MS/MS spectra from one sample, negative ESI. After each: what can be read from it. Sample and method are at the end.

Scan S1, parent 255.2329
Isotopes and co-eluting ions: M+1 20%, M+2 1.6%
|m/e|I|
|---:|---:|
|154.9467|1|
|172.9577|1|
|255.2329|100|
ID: C16H31O2-; most likely C16H32O2 as [M-H]-. No structure assigned. Observed at 3.4 min. Energy setting: 40.

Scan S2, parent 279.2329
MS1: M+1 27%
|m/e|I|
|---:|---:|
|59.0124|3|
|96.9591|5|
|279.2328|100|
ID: Ion formula probably C18H31O2-. A better scan would help confirm this. Observed at 3.2 min. Energy setting: 40.

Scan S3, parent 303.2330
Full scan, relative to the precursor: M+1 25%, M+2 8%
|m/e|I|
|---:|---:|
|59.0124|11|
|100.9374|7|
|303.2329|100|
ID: The ion is C20H31O2-. A better scan would help confirm this. Observed at 3.4 min. Energy setting: 40.

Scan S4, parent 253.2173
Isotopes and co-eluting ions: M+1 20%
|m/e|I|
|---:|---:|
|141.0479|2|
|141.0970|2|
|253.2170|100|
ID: Ion formula probably C16H29O2-. A better scan would help confirm this. Observed at 3.2 min. Energy setting: 40.

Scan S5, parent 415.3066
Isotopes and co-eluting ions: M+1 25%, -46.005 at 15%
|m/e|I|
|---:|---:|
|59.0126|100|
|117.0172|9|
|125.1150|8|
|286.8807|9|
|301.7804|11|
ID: Ion formula probably C23H43O6-. A better scan would help confirm this. Observed at 3.2 min. Energy setting: 40.

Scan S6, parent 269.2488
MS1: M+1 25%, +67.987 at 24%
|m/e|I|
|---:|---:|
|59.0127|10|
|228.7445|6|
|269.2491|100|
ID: Ion formula probably C17H33O2-. A better scan would help confirm this. Observed at 3.4 min. Energy setting: 40.

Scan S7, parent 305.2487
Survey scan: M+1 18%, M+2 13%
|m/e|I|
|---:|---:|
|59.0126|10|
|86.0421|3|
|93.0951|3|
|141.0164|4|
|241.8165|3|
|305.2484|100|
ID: Ion formula probably C20H33O2-. A better scan would help confirm this. Observed at 3.2 min. Energy setting: 40.

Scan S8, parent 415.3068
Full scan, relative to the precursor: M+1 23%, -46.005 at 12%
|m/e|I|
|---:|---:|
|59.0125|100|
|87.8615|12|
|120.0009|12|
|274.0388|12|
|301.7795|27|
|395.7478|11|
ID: Ion formula probably C23H43O6-. A better scan would help confirm this. Observed at 3.3 min. Energy setting: 40.

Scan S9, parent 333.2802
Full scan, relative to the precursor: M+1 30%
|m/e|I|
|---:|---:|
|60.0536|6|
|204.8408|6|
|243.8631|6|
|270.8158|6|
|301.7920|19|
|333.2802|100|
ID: The ion is C22H37O2-. A better scan would help confirm this. Observed at 3.3 min. Energy setting: 40.

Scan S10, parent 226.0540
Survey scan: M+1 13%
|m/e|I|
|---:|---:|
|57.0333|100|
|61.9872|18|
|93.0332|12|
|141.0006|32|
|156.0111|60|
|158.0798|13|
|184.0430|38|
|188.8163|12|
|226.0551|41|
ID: Ion formula probably C10H12NO3S-. A better scan would help confirm this. Observed at 3.3 min. Energy setting: 40.

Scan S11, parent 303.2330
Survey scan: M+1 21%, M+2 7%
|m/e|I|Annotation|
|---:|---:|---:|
|59.0125|6||
|259.2436|9|C19H31- (loss of CO2)|
|303.2332|100|C20H31O2- (precursor)|
ID: C20H31O2-; most likely C20H32O2 as [M-H]-. No structure assigned. A better scan would help confirm this. Observed at 3.2 min. Energy setting: 40.

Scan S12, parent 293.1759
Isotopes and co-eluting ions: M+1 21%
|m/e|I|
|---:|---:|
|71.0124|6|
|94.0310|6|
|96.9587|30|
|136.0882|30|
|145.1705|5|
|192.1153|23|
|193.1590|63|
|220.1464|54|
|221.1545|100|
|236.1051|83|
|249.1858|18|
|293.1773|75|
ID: Precursor loses CO2 to 249.1858. Observed at 3.3 min. Energy setting: 40.

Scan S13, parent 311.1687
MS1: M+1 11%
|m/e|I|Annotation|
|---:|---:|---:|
|79.9559|4||
|119.0973|4||
|183.0114|46|C8H7O3S- (loss of C9H20)|
|196.8277|4||
|301.7817|7||
|311.1686|100|C17H27O3S- (precursor)|
ID: [M-H]- of C17H28O3S; a weak lead is 4-undecan-3-ylbenzenesulfonic acid, CCCCCCCCC(CC)c1ccc(S(=O)(=O)O)cc1 or something close to it. Observed at 3.3 min. Energy setting: 40.
Ranked candidates for C17H28O3S [M-H]-: 4-undecan-3-ylbenzenesulfonic acid, CCCCCCCCC(CC)c1ccc(S(=O)(=O)O)cc1: 0.33; C11-LAS, CCCCCCC(CCCC)c1ccc(S(=O)(=O)O)cc1: 0.10; other: 0.57

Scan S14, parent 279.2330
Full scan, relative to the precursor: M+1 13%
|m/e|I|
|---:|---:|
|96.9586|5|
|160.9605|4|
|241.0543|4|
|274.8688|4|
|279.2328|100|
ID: Ion formula probably C18H31O2-. A better scan would help confirm this. Observed at 3.4 min. Energy setting: 40.

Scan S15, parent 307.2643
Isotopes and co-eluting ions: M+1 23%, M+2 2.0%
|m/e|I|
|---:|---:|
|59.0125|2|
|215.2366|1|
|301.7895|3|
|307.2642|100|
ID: Ion formula probably C20H35O2-. A better scan would help confirm this. Observed at 3.3 min. Energy setting: 40.

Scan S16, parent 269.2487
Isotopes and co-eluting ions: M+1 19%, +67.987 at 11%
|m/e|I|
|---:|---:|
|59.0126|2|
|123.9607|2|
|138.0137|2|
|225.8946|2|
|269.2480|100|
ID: Ion formula probably C17H33O2-. A better scan would help confirm this. Observed at 3.3 min. Energy setting: 40.

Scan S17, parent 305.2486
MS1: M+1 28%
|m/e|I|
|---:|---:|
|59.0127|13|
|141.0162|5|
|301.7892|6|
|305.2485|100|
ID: Ion formula probably C20H33O2-. Observed at 3.3 min. Energy setting: 40.

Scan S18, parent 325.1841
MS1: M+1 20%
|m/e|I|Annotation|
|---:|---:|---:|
|61.9872|8||
|75.0985|4||
|183.0114|40|C8H7O3S- (loss of C10H22)|
|196.2455|4||
|279.3470|4||
|285.8257|3||
|301.7971|12||
|325.1844|100|C18H29O3S- (precursor)|
ID: Ion formula probably C18H29O3S-. Likely class: Benzene and substituted derivatives. A better scan would help confirm this. Observed at 3.2 min. Energy setting: 40.

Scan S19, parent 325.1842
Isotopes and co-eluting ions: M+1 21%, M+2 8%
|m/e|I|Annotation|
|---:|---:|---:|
|124.0778|4||
|183.0111|38|C8H7O3S- (loss of C10H22)|
|190.9823|4||
|301.7775|6||
|325.1843|100|C18H29O3S- (precursor)|
ID: C18H29O3S-; most likely C18H30O3S as [M-H]-. No structure assigned. A better scan would help confirm this. Observed at 3.3 min. Energy setting: 40.
Ranked candidates for C18H30O3S [M-H]-: Dodecylbenzenesulfonic acid, CCCCCCCCCCCCc1ccc(S(=O)(=O)O)cc1: 0.21; 4-dodecan-3-ylbenzenesulfonic acid, CCCCCCCCCC(CC)c1ccc(S(=O)(=O)O)cc1: 0.13; 2-dodecylbenzenesulfonic acid, CCCCCCCCCCCCc1ccccc1S(=O)(=O)O: 0.07; other: 0.59

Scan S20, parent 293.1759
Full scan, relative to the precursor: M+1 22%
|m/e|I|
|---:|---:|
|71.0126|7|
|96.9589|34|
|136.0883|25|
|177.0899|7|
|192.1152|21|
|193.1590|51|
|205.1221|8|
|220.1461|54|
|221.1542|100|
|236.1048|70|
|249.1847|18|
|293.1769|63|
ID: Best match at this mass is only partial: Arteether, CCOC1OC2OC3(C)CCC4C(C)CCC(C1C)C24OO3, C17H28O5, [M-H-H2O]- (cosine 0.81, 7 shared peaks). Candidate ion formulas, none certain: C17H25O4- (score 0.70, explains 47%). Under C17H25O4-: assigned ions: 221.1542 C14H21O2-, 193.1590 C13H21O-. Precursor loses CO2 to 249.1847. Observed at 3.2 min. Energy setting: 40.

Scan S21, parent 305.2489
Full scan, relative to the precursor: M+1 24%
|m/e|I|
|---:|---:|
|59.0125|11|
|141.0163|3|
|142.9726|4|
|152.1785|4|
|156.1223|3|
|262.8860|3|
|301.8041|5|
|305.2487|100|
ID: Ion formula probably C20H33O2-. Observed at 3.3 min. Energy setting: 40.

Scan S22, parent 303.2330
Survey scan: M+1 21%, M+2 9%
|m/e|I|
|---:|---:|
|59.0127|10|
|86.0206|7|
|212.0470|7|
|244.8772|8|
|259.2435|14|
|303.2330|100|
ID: The ion is C20H31O2-. A better scan would help confirm this. Observed at 3.3 min. Energy setting: 40.

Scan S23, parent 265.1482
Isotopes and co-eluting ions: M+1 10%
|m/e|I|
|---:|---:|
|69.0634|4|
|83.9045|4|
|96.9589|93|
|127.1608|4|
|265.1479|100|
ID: Ion formula probably C12H25O4S-. Observed at 3.3 min. Energy setting: 40.

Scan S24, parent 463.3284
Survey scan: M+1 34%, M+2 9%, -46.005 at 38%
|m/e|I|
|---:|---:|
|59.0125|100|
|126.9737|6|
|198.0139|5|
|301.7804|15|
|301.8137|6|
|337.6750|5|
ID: Ion formula probably C24H47O8-. A better scan would help confirm this. Observed at 3.2 min. Energy setting: 40.

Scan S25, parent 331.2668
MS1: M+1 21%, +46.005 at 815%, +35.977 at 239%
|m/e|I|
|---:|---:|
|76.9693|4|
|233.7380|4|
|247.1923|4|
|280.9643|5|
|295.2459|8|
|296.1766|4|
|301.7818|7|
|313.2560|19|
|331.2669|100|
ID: Precursor loses H2O to 313.2560, 2 H2O to 295.2459. Observed at 3.2 min. Energy setting: 40.

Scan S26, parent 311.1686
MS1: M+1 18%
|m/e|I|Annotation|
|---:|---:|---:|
|137.8293|3||
|183.0115|34|C8H7O3S- (loss of C9H20)|
|197.0277|3|C9H9O3S- (loss of C8H18)|
|275.8888|3||
|301.7841|4||
|311.1688|100|C17H27O3S- (precursor)|
ID: [M-H]- of C17H28O3S; a weak lead is C11-LAS, CCCCCCC(CCCC)c1ccc(S(=O)(=O)O)cc1 or something close to it. Observed at 3.2 min. Energy setting: 40.
Ranked candidates for C17H28O3S [M-H]-: 4-undecan-3-ylbenzenesulfonic acid, CCCCCCCCC(CC)c1ccc(S(=O)(=O)O)cc1: 0.12; C11-LAS, CCCCCCC(CCCC)c1ccc(S(=O)(=O)O)cc1: 0.06; other: 0.82

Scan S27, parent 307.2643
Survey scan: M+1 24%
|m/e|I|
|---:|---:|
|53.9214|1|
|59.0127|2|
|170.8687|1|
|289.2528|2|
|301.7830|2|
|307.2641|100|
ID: The ion is C20H35O2-. A better scan would help confirm this. Observed at 3.3 min. Energy setting: 40.

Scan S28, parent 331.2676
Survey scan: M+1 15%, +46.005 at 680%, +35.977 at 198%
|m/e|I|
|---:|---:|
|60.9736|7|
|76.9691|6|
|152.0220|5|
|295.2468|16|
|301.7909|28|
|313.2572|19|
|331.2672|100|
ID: Ion formula probably C19H37O4-. What was isolated is the M+2 isotope of that ion. Observed at 3.3 min. Energy setting: 40.

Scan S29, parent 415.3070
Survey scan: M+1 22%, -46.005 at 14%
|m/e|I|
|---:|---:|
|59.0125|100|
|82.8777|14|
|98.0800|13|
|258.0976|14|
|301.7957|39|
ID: Ion formula probably C23H43O6-. Observed at 3.4 min. Energy setting: 40.

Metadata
Source: Homo sapiens; Rickettsia parkeri
MS platform: Thermo Q Exactive HF hybrid Orbitrap
Time: 4 days
Treatment: Rickettsia parkeri infection
Material: A549 cells
Strain: A549
Data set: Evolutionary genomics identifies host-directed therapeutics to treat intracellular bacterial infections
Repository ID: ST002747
